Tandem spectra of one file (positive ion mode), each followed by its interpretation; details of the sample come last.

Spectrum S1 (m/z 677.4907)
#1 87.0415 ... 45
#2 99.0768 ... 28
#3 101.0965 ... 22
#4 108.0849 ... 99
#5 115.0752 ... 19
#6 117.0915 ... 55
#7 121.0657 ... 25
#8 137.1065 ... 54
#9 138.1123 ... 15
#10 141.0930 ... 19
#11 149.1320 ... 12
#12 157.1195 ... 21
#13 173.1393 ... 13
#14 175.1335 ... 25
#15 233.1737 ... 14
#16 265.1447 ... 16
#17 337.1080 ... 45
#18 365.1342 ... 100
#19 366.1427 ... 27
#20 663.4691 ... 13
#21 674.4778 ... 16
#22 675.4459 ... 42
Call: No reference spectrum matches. No confident formula. By mass alone: 173.1393 C7H17N4O+, 149.1320 C11H17+, 137.1065 C8H13N2+, 115.0752 C6H11O2+. Observed at 470 s.

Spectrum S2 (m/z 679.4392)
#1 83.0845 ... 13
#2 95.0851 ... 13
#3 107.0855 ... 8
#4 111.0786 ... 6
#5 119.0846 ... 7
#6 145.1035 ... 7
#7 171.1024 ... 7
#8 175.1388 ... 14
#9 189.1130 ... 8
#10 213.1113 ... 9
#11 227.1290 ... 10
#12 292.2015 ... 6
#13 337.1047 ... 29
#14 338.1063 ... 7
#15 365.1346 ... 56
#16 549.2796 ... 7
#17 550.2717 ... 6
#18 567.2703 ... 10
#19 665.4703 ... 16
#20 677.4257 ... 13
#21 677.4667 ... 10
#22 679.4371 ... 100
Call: Tentative composition C36H64NaO10+. Confidence 0.59. Observed at 467 s.
Annotated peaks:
- 679.4371 = C36H64NaO10+ precursor
- 292.2015 = C18H28O3+•
- 213.1113 = C11H17O4+
- 119.0846 = C9H11+
- 111.0786 = C5H12NaO+
- 107.0855 = C8H11+
- 95.0851 = C7H11+
- 83.0845 = C6H11+

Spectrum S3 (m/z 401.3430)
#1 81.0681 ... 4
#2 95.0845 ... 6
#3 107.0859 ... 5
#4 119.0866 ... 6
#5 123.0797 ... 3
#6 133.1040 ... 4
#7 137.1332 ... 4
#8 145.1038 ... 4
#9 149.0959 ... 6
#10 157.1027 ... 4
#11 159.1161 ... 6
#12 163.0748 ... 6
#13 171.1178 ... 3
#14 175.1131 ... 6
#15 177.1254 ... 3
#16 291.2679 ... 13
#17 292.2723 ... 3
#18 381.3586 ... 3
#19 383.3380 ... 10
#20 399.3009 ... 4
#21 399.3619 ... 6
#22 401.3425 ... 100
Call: Tentative composition C27H45O2+. This scan alone may not settle the call. Observed at 468 s.

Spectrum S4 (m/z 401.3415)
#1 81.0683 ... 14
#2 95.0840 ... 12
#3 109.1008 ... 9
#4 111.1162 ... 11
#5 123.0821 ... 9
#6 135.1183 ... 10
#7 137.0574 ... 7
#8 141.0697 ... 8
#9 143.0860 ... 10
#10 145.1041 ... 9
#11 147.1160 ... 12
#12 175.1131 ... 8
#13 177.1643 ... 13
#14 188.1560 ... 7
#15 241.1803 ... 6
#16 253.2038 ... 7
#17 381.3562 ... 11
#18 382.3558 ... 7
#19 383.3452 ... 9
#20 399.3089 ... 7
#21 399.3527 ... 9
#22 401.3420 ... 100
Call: Tentative composition C27H45O2+. Observed at 469 s.

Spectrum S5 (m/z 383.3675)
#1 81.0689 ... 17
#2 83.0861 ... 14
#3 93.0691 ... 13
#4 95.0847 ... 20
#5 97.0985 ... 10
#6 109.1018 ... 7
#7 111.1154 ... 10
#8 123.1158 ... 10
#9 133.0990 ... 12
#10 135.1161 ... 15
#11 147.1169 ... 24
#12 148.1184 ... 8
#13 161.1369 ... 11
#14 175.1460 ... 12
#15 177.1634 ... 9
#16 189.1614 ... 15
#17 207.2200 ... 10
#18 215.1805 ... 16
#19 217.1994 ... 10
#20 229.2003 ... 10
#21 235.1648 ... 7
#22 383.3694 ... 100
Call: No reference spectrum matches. No confident formula. By mass alone: 147.1169 C11H15+, 135.1161 C10H15+, 95.0847 C7H11+, 93.0691 C7H9+. Observed at 462 s.

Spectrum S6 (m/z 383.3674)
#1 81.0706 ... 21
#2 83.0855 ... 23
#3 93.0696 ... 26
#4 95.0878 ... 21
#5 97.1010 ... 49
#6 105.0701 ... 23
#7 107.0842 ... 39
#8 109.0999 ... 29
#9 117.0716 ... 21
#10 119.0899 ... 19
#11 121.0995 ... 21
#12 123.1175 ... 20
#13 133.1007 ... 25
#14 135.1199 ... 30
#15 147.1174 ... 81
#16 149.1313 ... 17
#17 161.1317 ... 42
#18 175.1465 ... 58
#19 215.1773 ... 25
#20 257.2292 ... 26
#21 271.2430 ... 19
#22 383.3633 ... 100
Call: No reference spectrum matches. No confident formula. By mass alone: 161.1317 C12H17+, 133.1007 C10H13+, 105.0701 C8H9+, 97.1010 C7H13+, 93.0696 C7H9+, 83.0855 C6H11+. Observed at 461 s.

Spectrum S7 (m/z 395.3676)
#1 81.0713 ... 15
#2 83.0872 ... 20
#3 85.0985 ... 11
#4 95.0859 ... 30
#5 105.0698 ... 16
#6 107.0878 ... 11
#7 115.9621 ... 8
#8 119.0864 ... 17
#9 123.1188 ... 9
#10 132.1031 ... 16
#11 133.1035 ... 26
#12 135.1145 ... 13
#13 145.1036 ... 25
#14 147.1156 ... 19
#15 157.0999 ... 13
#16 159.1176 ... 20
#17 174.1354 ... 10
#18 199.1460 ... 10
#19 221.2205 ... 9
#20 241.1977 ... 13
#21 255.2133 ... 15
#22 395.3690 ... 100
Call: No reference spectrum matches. No confident formula. By mass alone: 105.0698 C8H9+, 95.0859 C7H11+. Observed at 467 s.

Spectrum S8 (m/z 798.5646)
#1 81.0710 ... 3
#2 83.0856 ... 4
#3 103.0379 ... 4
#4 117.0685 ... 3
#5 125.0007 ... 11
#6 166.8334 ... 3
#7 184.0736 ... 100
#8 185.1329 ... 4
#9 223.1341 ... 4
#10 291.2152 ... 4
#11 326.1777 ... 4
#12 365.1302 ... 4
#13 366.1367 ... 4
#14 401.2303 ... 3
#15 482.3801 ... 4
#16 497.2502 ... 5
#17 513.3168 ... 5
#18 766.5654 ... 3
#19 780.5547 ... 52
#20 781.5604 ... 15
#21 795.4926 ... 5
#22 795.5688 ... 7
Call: Probably PC 36:4;O, C44H80NO9P, as [M+H]+. Confidence 0.75. Observed at 459 s.
Annotated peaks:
- 780.5547 = C44H79NO8P+ loss of H2O
- 513.3168 = C24H50O9P+
- 291.2152 = C15H31O5+
- 184.0736 = C5H15NO4P+
- 83.0856 = C6H11+

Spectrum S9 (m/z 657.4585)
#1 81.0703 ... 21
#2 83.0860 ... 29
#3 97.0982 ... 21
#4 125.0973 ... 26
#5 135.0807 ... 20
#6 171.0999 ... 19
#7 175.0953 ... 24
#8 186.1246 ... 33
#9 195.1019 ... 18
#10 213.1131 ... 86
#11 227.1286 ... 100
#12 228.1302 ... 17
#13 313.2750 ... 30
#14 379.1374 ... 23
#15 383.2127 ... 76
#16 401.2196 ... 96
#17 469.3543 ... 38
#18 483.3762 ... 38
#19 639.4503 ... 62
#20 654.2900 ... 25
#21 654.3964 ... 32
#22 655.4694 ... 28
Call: Tentative composition C36H65O10+. This scan alone may not settle the call. Observed at 465 s.

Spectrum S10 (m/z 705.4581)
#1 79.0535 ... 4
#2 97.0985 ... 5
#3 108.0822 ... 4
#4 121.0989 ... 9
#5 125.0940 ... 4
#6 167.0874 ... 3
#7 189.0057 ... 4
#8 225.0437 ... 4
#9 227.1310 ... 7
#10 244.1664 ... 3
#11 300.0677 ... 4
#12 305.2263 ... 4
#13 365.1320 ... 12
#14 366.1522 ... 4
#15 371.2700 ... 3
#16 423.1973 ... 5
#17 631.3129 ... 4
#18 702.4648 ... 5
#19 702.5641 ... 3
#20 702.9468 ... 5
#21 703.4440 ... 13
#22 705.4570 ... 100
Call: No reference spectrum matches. No confident formula. By mass alone: 79.0535 C6H7+. Observed at 471 s.

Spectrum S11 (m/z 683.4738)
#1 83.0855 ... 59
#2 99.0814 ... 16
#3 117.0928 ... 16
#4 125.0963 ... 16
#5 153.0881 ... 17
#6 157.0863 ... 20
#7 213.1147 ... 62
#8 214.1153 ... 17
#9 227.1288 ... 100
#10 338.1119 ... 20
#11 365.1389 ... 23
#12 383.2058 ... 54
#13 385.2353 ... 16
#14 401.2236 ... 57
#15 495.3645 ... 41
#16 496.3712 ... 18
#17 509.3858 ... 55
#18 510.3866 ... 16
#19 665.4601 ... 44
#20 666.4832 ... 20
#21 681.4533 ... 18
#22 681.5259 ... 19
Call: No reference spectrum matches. No confident formula. Mass differences fit H2O to 665.4601. By mass alone: 125.0963 C8H13O+, 83.0855 C6H11+. Observed at 471 s.

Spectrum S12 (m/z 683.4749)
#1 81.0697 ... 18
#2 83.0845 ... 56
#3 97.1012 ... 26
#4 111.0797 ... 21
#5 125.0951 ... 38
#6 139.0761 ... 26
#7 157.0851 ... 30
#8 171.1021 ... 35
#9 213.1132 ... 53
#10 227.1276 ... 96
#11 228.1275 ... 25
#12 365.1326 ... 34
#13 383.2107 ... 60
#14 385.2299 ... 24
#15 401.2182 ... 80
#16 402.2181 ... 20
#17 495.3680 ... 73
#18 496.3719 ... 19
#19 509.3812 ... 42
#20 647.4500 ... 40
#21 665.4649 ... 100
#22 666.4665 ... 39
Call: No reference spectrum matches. No confident formula. By mass alone: 97.1012 C7H13+, 81.0697 C6H9+. Observed at 470 s.

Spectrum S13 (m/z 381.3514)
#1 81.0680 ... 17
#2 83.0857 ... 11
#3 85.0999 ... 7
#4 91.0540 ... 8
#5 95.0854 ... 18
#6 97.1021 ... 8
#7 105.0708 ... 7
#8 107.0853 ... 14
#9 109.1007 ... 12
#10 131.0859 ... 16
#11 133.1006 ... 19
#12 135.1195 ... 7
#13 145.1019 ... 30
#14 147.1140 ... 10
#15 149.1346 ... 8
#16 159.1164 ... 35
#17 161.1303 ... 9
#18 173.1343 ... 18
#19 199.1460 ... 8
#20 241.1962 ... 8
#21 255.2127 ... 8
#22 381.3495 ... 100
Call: Tentative composition C28H45+. This scan alone may not settle the call. Observed at 471 s.

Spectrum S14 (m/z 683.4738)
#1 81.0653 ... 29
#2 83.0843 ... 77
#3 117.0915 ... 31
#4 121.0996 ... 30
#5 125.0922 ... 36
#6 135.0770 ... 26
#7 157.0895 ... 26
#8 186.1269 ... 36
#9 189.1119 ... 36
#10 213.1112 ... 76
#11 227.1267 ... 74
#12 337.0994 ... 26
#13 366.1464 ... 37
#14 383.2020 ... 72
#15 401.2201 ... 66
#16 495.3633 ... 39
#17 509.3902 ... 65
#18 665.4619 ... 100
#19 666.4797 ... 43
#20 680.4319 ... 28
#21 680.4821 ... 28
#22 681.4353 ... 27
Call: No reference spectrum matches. No confident formula. Mass differences fit H2O to 665.4619. Observed at 469 s.

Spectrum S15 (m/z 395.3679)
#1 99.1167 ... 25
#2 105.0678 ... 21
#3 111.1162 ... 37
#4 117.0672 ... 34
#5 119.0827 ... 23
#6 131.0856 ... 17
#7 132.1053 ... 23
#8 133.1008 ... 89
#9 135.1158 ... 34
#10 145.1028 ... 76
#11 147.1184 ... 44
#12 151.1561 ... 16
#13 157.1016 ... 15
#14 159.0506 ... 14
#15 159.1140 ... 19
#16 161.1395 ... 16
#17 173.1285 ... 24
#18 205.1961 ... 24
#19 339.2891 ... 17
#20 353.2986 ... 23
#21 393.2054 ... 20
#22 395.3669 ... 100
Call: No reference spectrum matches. No confident formula. By mass alone: 173.1285 C8H17N2O2+, 161.1395 C6H17N4O+, 133.1008 C10H13+, 131.0856 C10H11+, 111.1162 C8H15+, 99.1167 C7H15+. Observed at 467 s.

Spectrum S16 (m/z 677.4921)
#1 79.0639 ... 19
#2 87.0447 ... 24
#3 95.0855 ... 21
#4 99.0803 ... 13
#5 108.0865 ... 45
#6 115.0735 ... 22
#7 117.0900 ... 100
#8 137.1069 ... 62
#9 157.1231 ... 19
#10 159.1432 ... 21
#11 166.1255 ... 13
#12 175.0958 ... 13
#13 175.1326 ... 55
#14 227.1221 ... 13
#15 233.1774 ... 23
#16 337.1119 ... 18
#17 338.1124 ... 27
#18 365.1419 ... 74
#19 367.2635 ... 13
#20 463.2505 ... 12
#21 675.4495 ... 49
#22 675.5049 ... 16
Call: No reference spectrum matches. No confident formula. By mass alone: 137.1069 C8H13N2+, 99.0803 C6H11O+, 95.0855 C7H11+. Observed at 471 s.

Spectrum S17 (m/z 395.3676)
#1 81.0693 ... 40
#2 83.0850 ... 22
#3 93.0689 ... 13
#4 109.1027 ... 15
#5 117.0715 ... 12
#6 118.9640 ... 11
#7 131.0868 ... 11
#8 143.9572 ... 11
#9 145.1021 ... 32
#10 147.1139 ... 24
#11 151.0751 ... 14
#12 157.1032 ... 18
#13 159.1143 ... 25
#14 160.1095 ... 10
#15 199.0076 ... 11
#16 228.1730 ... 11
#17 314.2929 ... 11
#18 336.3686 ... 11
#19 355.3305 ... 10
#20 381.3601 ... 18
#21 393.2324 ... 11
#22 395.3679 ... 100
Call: Tentative composition C29H47+. This scan alone may not settle the call. Observed at 468 s.

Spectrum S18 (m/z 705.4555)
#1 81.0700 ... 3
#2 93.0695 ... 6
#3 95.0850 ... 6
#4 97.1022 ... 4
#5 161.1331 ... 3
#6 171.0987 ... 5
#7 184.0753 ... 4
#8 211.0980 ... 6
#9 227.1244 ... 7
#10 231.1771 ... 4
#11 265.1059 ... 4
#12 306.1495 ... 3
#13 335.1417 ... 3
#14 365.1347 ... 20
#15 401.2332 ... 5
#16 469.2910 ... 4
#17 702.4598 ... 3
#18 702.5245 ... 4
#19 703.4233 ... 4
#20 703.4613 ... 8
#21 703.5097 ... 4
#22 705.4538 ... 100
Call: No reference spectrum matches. No confident formula. By mass alone: 95.0850 C7H11+, 93.0695 C7H9+, 81.0700 C6H9+. Observed at 470 s.

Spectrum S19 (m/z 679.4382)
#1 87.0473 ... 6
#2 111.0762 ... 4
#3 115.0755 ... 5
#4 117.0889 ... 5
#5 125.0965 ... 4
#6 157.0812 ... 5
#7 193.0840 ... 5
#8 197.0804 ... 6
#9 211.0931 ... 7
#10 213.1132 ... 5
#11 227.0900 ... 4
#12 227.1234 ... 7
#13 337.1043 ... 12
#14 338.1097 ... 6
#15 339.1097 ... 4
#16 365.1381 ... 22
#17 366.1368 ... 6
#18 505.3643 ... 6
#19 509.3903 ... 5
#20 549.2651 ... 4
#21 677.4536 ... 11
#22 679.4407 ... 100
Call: Tentative composition C36H64NaO10+. Another ion of the same compound would help confirm this. Observed at 466 s.

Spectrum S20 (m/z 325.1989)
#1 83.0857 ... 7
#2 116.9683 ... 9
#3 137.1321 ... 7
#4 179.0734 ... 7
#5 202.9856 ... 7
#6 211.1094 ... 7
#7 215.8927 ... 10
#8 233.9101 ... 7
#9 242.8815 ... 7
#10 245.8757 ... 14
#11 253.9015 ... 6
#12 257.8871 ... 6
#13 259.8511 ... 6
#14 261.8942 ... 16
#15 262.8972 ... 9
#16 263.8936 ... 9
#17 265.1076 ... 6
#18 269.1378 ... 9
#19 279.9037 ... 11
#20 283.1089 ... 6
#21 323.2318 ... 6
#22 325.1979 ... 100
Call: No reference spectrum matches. No confident formula. By mass alone: 137.1321 C10H17+, 83.0857 C6H11+. Observed at 465 s.

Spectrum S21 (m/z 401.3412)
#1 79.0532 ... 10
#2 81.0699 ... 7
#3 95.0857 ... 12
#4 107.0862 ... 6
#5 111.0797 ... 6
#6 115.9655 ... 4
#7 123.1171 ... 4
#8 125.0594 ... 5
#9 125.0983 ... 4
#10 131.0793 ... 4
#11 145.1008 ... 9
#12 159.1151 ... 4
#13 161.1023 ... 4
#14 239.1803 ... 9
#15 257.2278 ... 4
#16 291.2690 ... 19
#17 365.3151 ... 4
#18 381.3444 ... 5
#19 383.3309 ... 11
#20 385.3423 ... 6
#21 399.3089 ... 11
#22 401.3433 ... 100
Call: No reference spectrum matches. No confident formula. Mass differences fit H2O to 383.3309. By mass alone: 145.1008 C11H13+, 125.0594 C7H9O2+, 123.1171 C9H15+, 95.0857 C7H11+, 81.0699 C6H9+. Observed at 467 s.

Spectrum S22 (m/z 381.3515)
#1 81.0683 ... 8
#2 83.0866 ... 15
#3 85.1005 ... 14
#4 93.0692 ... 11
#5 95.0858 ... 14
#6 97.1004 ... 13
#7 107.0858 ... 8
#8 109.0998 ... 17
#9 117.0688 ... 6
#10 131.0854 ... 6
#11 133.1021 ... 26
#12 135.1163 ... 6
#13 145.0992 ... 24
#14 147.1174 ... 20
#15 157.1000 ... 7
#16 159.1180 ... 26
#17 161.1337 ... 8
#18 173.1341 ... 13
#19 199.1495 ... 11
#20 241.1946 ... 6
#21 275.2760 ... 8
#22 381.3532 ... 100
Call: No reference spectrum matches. No confident formula. By mass alone: 135.1163 C10H15+, 131.0854 C10H11+, 107.0858 C8H11+, 97.1004 C7H13+, 95.0858 C7H11+, 93.0692 C7H9+, 85.1005 C6H13+. Observed at 470 s.

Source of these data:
Sample origin: Homo sapiens
Acquired on: maXis
Treatment: antibiotic use within <1 month
Clinical group: born by C-section
Extract: 90% EtOH
Material: stool
Title: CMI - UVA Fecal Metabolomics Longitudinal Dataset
